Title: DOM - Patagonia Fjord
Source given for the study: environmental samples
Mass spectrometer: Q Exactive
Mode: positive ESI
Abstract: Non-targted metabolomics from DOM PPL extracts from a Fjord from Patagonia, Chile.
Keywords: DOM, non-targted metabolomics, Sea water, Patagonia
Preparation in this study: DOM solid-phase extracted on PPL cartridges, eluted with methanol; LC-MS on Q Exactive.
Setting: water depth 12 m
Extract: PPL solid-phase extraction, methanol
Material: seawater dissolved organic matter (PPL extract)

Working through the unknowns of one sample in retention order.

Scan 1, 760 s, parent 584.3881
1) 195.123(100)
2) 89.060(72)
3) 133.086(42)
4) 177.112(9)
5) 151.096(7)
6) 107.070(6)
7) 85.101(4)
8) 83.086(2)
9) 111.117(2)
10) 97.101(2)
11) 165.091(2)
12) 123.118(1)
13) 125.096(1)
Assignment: By mass alone: 151.096 C6H15O4+, 107.070 C4H11O3+, 89.060 C4H9O2+. Often a marker: 89.060 (polyethylene glycol unit); isomers are possible.

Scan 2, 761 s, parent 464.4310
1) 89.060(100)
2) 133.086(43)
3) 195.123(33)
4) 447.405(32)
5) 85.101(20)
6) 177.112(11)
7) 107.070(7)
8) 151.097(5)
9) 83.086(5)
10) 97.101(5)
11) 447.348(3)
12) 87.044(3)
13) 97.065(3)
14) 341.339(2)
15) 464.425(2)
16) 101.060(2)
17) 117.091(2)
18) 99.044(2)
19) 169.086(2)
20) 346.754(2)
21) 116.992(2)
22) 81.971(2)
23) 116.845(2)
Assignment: Tentatively 2-[2-[2-(2-octadecoxyethoxy)ethoxy]ethoxy]ethanol, CCCCCCCCCCCCCCCCCCOCCOCCOCCOCCO or a related isomer (C26H54O5, [M+NH4]+). Class: Organooxygen compounds. Confidence 0.69.
Candidates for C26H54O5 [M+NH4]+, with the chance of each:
  2-[2-[2-(2-octadecoxyethoxy)ethoxy]ethoxy]ethanol, CCCCCCCCCCCCCCCCCCOCCOCCOCCOCCO, p=0.69
  something else, p=0.31
Peaks:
  83.086 = C6H11+
  85.101 = C6H13+
  97.101 = C7H13+
  107.070 = C4H11O3+
  151.097 = C6H15O4+
  195.123 = C8H19O5+
  447.405 = C26H55O5+ loss of NH3

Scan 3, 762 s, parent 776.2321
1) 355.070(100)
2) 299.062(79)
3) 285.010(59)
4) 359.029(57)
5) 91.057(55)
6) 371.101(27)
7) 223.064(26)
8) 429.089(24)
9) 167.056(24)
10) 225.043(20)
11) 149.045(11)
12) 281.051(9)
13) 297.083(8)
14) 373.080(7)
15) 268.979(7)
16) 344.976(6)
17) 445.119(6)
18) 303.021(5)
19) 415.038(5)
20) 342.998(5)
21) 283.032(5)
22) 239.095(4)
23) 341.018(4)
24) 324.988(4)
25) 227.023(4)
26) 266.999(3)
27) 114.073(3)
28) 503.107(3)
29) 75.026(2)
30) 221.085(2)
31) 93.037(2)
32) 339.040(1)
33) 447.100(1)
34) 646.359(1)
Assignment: Likely siloxane background ion. Confidence 0.95.

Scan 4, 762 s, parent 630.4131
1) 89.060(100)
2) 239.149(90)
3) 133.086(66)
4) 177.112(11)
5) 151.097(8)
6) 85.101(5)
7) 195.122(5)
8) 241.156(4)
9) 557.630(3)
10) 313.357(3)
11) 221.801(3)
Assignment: Candidate ion formulas, none certain: C33H61NO8P+ (84% of fragment height). Top candidate: [M+H]+ of C33H60NO8P. Under C33H61NO8P+: fragments: 195.122 C8H19O5+, 151.097 C6H15O4+, 85.101 C6H13+.

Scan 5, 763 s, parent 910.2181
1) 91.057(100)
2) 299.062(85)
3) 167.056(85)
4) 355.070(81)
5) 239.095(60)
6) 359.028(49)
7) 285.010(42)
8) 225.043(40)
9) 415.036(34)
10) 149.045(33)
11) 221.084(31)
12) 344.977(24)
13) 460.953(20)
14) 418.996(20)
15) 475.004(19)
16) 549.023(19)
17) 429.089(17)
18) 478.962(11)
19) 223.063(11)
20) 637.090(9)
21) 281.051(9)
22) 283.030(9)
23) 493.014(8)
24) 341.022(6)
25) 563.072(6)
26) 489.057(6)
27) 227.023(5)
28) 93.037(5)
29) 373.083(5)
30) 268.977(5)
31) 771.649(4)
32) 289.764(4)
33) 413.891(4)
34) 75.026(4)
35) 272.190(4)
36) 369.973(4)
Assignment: Likely siloxane background ion. Confidence 0.95.

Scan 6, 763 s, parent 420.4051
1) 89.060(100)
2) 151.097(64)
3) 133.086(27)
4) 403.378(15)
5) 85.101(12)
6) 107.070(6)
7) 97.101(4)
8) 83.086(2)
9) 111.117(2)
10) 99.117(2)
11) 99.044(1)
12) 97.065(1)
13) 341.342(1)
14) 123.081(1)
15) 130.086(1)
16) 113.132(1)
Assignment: Tentatively 2-[2-(2-octadecoxyethoxy)ethoxy]ethanol, CCCCCCCCCCCCCCCCCCOCCOCCOCCO or a related isomer (C24H50O4, [M+NH4]+). Class: Organooxygen compounds. Confidence 0.66.
Candidates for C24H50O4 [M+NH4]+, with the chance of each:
  2-[2-(2-octadecoxyethoxy)ethoxy]ethanol, CCCCCCCCCCCCCCCCCCOCCOCCOCCO, p=0.66
  CC(C)CCCCCCCCCCCCCCCOCCOCCOCCO (in silico), p=0.03
  something else, p=0.31
Peaks:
  85.101 = C6H13+
  107.070 = C4H11O3+
  151.097 = C6H15O4+
  403.378 = C24H51O4+ loss of NH3

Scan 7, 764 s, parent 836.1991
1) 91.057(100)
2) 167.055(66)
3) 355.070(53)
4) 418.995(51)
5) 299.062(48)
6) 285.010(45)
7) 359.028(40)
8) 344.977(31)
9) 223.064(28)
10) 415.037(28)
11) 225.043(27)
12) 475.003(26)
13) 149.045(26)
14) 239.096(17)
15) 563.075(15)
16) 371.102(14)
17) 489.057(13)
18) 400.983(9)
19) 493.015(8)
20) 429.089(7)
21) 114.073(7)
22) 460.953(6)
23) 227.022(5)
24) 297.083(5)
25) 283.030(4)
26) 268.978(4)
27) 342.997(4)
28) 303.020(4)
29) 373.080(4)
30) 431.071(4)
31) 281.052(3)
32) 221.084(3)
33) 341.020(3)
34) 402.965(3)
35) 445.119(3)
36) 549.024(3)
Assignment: Likely siloxane background ion. Confidence 0.95.

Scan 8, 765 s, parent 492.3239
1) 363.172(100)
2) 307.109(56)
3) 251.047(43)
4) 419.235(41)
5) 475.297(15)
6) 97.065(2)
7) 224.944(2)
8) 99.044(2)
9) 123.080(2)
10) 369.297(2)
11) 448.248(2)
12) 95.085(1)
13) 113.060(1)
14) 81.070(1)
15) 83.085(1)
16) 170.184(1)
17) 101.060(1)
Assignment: Tentatively bis(2,4-ditert-butylphenyl) hydrogen phosphate, CC(C)(C)c1ccc(OP(=O)(O)Oc2ccc(C(C)(C)C)cc2C(C)(C)C)c(C(C)(C)C)c1 (C28H43O4P, [M+NH4]+). Class: Organic phosphoric acids and derivatives. Confidence 0.63.
Candidates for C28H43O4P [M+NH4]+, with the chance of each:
  bis(2,4-ditert-butylphenyl) hydrogen phosphate, CC(C)(C)c1ccc(OP(=O)(O)Oc2ccc(C(C)(C)C)cc2C(C)(C)C)c(C(C)(C)C)c1, p=0.63
  bis(2,6-ditert-butylphenyl) hydrogen phosphate, CC(C)(C)c1cccc(C(C)(C)C)c1OP(=O)(O)Oc1c(C(C)(C)C)cccc1C(C)(C)C, p=0.04
  bis(3,5-ditert-butylphenyl) hydrogen phosphate, CC(C)(C)c1cc(OP(=O)(O)Oc2cc(C(C)(C)C)cc(C(C)(C)C)c2)cc(C(C)(C)C)c1, p=0.03
  something else, p=0.30
Peaks:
  251.047 = C12H12O4P+
  307.109 = C16H20O4P+ loss of C12H27N
  363.172 = C20H28O4P+ loss of C8H19N
  419.235 = C24H36O4P+ loss of C4H11N
  475.297 = C28H44O4P+ loss of NH3

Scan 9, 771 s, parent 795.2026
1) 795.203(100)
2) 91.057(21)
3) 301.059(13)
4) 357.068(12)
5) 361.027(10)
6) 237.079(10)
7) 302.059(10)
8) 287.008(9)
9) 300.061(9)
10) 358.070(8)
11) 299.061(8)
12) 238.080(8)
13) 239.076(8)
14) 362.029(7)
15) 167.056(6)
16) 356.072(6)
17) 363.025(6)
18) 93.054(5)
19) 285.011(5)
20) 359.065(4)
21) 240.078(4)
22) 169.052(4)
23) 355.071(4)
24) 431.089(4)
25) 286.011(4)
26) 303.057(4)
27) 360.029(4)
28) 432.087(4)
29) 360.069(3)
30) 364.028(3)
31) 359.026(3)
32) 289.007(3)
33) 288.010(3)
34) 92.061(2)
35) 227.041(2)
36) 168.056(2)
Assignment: By mass alone: 168.056 C10H6N3+, 93.054 C3H9O3+.

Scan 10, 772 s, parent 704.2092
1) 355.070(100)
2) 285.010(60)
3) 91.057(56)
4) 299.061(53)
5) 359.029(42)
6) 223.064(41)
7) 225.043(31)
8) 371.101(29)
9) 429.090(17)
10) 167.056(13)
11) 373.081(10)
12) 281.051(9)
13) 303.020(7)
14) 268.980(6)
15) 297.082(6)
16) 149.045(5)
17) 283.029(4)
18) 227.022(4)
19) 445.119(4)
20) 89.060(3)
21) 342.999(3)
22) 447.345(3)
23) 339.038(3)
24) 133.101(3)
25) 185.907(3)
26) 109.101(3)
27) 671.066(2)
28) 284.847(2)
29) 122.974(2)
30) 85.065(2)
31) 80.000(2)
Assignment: Likely siloxane background ion. Confidence 0.95.

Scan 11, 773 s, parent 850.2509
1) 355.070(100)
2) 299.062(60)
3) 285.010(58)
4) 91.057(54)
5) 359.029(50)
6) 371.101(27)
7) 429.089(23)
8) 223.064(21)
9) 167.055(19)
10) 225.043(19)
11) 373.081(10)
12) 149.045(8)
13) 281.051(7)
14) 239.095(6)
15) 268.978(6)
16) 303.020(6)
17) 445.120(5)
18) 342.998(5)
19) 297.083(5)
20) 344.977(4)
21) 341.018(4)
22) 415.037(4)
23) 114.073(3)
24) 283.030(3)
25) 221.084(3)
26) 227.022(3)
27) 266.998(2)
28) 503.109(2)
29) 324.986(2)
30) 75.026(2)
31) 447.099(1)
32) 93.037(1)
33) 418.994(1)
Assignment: Likely siloxane background ion. Confidence 0.95.

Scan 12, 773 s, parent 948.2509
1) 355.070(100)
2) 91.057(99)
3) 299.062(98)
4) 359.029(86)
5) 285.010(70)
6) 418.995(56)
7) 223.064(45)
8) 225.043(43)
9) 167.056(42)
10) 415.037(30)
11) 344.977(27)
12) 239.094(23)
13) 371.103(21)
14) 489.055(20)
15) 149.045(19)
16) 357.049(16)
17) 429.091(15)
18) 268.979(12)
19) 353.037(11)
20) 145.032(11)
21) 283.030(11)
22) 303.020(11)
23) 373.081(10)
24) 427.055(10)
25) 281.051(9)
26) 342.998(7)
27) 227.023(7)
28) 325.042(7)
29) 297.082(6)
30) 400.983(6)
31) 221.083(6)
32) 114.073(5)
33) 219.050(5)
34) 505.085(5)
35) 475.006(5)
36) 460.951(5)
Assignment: Likely siloxane background ion. Confidence 0.95.

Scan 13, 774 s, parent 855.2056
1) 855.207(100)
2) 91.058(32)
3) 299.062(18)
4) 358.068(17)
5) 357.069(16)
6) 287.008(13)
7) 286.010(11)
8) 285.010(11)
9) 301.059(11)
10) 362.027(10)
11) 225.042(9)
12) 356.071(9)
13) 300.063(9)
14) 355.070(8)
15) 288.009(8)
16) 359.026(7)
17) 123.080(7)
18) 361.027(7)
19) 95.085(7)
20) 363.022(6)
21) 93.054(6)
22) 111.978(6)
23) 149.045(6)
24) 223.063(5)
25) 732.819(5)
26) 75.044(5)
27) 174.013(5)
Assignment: By mass alone: 149.045 C5H9O5+, 95.085 C7H11+, 75.044 C3H7O2+.

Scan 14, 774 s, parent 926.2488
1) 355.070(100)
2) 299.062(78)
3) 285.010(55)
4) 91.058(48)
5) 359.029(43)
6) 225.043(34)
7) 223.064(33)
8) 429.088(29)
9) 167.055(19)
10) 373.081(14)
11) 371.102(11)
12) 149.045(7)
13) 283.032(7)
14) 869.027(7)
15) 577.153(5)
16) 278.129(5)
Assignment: Likely siloxane background ion. Confidence 0.95.

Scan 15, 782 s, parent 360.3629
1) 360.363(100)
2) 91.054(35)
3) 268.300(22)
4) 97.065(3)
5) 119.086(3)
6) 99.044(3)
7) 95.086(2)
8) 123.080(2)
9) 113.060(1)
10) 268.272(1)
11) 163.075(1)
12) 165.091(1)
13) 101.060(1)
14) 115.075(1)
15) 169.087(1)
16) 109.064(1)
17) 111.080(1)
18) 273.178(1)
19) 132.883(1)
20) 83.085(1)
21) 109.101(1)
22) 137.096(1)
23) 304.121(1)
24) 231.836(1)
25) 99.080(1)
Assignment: Tentatively Cetalkonium, CCCCCCCCCCCCCCCC[N+](C)(C)Cc1ccccc1 or a related isomer (C25H46N, [M]+). The call may need more than this one scan. Confidence 0.67.
Candidates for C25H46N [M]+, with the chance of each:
  Cetalkonium, CCCCCCCCCCCCCCCC[N+](C)(C)Cc1ccccc1, p=0.67
  something else, p=0.33
Peaks:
  91.054 = C7H7+
  95.086 = C7H11+
  119.086 = C9H11+
  268.300 = C18H38N+ loss of C7H8
  360.363 = C25H46N+ precursor

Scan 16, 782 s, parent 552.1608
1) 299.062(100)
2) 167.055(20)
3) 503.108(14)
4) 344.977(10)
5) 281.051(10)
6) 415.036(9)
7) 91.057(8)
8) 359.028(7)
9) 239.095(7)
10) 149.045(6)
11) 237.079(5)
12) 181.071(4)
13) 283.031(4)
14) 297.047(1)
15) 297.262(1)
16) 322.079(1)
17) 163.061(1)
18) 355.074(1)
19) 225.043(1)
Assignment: Likely siloxane background ion. Confidence 0.95.
